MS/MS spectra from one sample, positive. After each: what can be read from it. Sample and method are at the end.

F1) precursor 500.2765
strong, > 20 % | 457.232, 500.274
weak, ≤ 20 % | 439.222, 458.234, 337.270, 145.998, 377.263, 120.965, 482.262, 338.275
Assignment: A weak lead: LPE 18:2, C23H44NO7P, [M+Na]+.
Peak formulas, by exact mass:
  m/z 337.270 C19H38NaO3+
  m/z 439.222 C21H37NaO6P+ (C2H7NO lost)
  m/z 457.232 C21H39NaO7P+ (C2H5N lost)
  m/z 500.274 precursor

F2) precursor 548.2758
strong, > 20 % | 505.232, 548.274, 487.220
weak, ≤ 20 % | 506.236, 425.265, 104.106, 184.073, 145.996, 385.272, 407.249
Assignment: Likely the lipid LPE 22:6 (C27H44NO7P, [M+Na]+).
Peak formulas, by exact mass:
  m/z 487.220 C25H37NaO6P+ (C2H7NO lost)
  m/z 505.232 C25H39NaO7P+ (C2H5N lost)
  m/z 548.274 precursor

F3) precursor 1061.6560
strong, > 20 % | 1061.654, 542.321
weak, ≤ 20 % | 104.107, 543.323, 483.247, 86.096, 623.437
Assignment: Ion formula probably C52H100N2NaO14P2+. Another ion of the same compound would help confirm this.

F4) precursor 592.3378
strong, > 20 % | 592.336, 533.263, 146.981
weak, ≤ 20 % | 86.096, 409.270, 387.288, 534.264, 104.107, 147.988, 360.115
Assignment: Likely the lipid LPC 22:5 (C30H52NO7P, [M+Na]+).
Peak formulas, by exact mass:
  m/z 86.096 C5H12N+
  m/z 104.107 C5H14NO+
  m/z 146.981 C2H5NaO4P+
  m/z 533.263 C27H43NaO7P+ (C3H9N lost)
  m/z 592.336 precursor

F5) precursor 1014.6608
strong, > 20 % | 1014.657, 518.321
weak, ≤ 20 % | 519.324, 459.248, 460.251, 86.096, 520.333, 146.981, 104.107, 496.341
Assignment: Ion formula probably C48H100N2NaO14P2+. What was isolated is the M+1 isotope of that ion.

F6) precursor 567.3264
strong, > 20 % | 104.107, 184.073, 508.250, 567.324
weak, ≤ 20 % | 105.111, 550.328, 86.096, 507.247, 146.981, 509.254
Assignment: Mass differences fit C3H9N to 508.250. Small ions: 104.107 C5H14NO+, 86.096 C5H12N+. Often a marker: 104.107 (choline); isomers are possible.

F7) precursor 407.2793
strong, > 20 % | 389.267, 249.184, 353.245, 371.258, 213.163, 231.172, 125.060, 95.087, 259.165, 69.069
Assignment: The ion is C24H39O5+.

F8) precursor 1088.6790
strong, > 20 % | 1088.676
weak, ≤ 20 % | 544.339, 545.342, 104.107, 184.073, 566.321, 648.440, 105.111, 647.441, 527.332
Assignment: The ion is C56H101N2O14P2+. What was isolated is the M+1 isotope of that ion.

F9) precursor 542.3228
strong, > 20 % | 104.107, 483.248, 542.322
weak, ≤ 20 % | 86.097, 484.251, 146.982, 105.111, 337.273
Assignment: Ion C26H50NNaO7P+, likely [M+Na]+ of C26H50NO7P; structure open. Class: Glycerophospholipids.
Peak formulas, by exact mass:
  m/z 86.097 C5H12N+
  m/z 104.107 C5H14NO+
  m/z 146.982 C2H5NaO4P+
  m/z 483.248 C23H41NaO7P+ (C3H9N lost)
  m/z 542.322 precursor

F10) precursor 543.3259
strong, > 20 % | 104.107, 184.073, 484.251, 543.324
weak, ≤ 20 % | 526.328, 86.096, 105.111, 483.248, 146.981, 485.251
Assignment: Mass differences fit C3H9N to 484.251. Small ions: 104.107 C5H14NO+, 86.096 C5H12N+. Often a marker: 104.107 (choline); isomers are possible.

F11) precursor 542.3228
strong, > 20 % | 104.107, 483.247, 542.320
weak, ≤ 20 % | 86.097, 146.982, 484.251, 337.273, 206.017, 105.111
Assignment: Ion C26H50NNaO7P+, likely [M+Na]+ of C26H50NO7P; structure open. Class: Glycerophospholipids.
Peak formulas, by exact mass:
  m/z 86.097 C5H12N+
  m/z 104.107 C5H14NO+
  m/z 146.982 C2H5NaO4P+
  m/z 483.247 C23H41NaO7P+ (C3H9N lost)
  m/z 542.320 precursor

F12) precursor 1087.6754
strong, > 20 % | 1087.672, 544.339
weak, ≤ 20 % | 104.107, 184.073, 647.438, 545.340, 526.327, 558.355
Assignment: The ion is C56H101N2O14P2+.

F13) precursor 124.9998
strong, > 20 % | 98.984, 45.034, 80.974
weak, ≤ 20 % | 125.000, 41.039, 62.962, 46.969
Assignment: Ion C2H6O4P+, likely [M+H]+ of C2H5O4P; structure open.
Peak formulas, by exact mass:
  m/z 45.034 C2H5O+ (HPO3 lost)
  m/z 80.974 H2O3P+ (C2H4O lost)
  m/z 98.984 H4O4P+ (C2H2 lost)
  m/z 125.000 precursor
Candidates, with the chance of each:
  0.39 O=P1(O)OCCO1 as [M+H]+
  0.08 2-Hydroxyethyl phosphate, O=P(O)(O)OCCO as [M+H-H2O]+
  0.53 something else

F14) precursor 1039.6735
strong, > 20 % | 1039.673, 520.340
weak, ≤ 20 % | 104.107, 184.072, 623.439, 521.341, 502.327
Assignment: Ion formula probably C52H101N2O14P2+.

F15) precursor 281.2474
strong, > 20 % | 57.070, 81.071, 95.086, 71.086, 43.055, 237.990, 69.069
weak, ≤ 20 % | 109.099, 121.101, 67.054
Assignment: Small ions: 121.101 C9H13+, 71.086 C5H11+, 69.069 C5H9+, 67.054 C5H7+, 57.070 C4H9+.

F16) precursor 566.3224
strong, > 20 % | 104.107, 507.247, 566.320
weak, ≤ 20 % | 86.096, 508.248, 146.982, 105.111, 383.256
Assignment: Likely the lipid LPC 20:4 (C28H50NO7P, [M+Na]+).
Peak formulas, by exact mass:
  m/z 86.096 C5H12N+
  m/z 104.107 C5H14NO+
  m/z 146.982 C2H5NaO4P+
  m/z 507.247 C25H41NaO7P+ (C3H9N lost)
  m/z 566.320 precursor

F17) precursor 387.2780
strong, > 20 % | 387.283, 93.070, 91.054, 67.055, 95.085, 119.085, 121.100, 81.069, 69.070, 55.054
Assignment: Small ions: 119.085 C9H11+, 95.085 C7H11+, 93.070 C7H9+, 91.054 C7H7+, 81.069 C6H9+, 69.070 C5H9+, 67.055 C5H7+, 55.054 C4H7+. Often a marker: 91.054 (benzyl or tropylium); isomers are possible.

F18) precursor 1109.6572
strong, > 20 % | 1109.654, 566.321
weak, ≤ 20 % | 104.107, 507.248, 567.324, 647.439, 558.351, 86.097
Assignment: Ion formula probably C56H100N2NaO14P2+. This scan alone may not settle the call.

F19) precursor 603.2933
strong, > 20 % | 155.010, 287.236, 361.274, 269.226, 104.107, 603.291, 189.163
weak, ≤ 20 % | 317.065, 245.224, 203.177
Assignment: Ion formula probably C29H48O11P+.
Peak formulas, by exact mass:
  m/z 155.010 C3H8O5P+
  m/z 189.163 C14H21+
  m/z 269.226 C20H29+
  m/z 287.236 C20H31O+
  m/z 317.065 C16H13O7+
  m/z 361.274 C23H37O3+
  m/z 603.291 precursor

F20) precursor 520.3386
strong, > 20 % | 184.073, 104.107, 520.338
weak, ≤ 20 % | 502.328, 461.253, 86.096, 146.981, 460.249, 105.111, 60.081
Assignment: A weak lead: LPC 18:2, C26H50NO7P, [M+H]+.
Peak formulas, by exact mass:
  m/z 86.096 C5H12N+
  m/z 104.107 C5H14NO+
  m/z 184.073 C5H15NO4P+
  m/z 502.328 C26H49NO6P+ (H2O lost)
  m/z 520.338 precursor

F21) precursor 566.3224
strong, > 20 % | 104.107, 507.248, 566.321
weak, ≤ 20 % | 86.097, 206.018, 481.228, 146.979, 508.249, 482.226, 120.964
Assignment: A weak lead: LPC 20:4, C28H50NO7P, [M+Na]+.
Peak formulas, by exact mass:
  m/z 86.097 C5H12N+
  m/z 104.107 C5H14NO+
  m/z 206.018 C4H10NNaO5P+
  m/z 507.248 C25H41NaO7P+ (C3H9N lost)
  m/z 566.321 precursor

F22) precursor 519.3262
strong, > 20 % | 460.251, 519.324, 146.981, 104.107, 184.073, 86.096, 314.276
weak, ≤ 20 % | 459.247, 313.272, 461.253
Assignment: Mass differences fit C3H9N to 460.251. Small ions: 104.107 C5H14NO+, 86.096 C5H12N+. Often a marker: 104.107 (choline); isomers are possible.

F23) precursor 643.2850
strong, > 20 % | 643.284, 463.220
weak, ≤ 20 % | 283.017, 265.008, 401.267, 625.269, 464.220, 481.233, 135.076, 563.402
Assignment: Ion C29H49NaO12P+, likely [M+Na]+ of C29H49O12P; structure open.
Peak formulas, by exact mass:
  m/z 265.008 C6H11NaO8P+
  m/z 283.017 C6H13NaO9P+
  m/z 463.220 C23H37NaO6P+
  m/z 643.284 precursor

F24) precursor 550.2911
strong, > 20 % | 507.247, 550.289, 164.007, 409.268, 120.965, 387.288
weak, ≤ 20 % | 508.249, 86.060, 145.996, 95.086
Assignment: Likely the lipid LPE 22:5 (C27H46NO7P, [M+Na]+).
Peak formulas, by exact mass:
  m/z 86.060 C4H8NO+
  m/z 95.086 C7H11+
  m/z 164.007 C2H8NNaO4P+
  m/z 409.268 C25H38NaO3+
  m/z 507.247 C25H41NaO7P+ (C2H5N lost)
  m/z 550.289 precursor

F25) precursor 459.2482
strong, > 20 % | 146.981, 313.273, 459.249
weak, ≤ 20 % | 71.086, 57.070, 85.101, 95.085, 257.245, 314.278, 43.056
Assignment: Ion formula probably C21H41NaO7P+.
Peak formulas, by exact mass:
  m/z 57.070 C4H9+
  m/z 71.086 C5H11+
  m/z 85.101 C6H13+
  m/z 95.085 C7H11+
  m/z 146.981 C2H5NaO4P+
  m/z 313.273 C19H37O3+
  m/z 459.249 precursor
Candidates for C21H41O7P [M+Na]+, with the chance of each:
  0.12 CCCCCCCCCCCCCCCC(=O)OCC(O)COP1(=O)OCCO1 (in silico)
  0.88 something else

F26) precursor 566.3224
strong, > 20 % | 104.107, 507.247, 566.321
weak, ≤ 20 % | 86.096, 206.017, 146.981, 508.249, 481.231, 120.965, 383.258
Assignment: Likely the lipid LPC 20:4 (C28H50NO7P, [M+Na]+).
Peak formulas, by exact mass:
  m/z 86.096 C5H12N+
  m/z 104.107 C5H14NO+
  m/z 146.981 C2H5NaO4P+
  m/z 206.017 C4H10NNaO5P+
  m/z 481.231 C23H39NaO7P+ (C5H11N lost)
  m/z 507.247 C25H41NaO7P+ (C3H9N lost)
  m/z 566.321 precursor

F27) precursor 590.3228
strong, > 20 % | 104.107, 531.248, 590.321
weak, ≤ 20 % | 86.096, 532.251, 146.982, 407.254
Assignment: A weak lead: LPC 22:6, C30H50NO7P, [M+Na]+.
Peak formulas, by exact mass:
  m/z 86.096 C5H12N+
  m/z 104.107 C5H14NO+
  m/z 531.248 C27H41NaO7P+ (C3H9N lost)
  m/z 590.321 precursor

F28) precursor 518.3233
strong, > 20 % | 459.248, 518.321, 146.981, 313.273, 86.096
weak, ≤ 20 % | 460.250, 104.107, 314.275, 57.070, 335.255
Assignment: A weak lead: LPC 16:0, C24H50NO7P, [M+Na]+.
Peak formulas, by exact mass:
  m/z 86.096 C5H12N+
  m/z 146.981 C2H5NaO4P+
  m/z 313.273 C19H37O3+
  m/z 459.248 C21H41NaO7P+ (C3H9N lost)
  m/z 518.321 precursor

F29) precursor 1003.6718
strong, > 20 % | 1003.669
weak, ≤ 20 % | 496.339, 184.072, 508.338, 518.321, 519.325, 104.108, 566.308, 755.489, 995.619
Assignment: Unknown.

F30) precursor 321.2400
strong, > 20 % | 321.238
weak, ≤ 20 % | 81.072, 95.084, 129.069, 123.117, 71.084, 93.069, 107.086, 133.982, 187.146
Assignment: Ion formula probably C18H34NaO3+.

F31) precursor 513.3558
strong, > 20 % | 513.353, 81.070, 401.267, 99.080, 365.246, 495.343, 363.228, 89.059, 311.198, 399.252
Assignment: Mass differences fit H2O to 495.343. Small ions: 89.059 C4H9O2+, 81.070 C6H9+. Often a marker: 89.059 (polyethylene glycol unit); isomers are possible.

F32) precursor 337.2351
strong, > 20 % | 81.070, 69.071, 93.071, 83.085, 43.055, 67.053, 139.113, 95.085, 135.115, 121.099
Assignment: Small ions: 95.085 C7H11+, 83.085 C6H11+, 81.070 C6H9+, 67.053 C5H7+, 43.055 C3H7+.

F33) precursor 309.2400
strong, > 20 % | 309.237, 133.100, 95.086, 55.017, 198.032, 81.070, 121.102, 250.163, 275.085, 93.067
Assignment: Small ions: 95.086 C7H11+, 81.070 C6H9+, 55.017 C3H3O+.

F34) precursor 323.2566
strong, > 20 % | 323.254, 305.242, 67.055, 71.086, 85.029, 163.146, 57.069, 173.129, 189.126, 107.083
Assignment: Small ions: 71.086 C5H11+, 57.069 C4H9+.

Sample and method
Sample origin: Homo sapiens
Instrument: 6545 Q-TOF LC/MS
Title: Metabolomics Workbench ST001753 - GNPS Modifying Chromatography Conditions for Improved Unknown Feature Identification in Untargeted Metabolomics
Keywords: GNPS
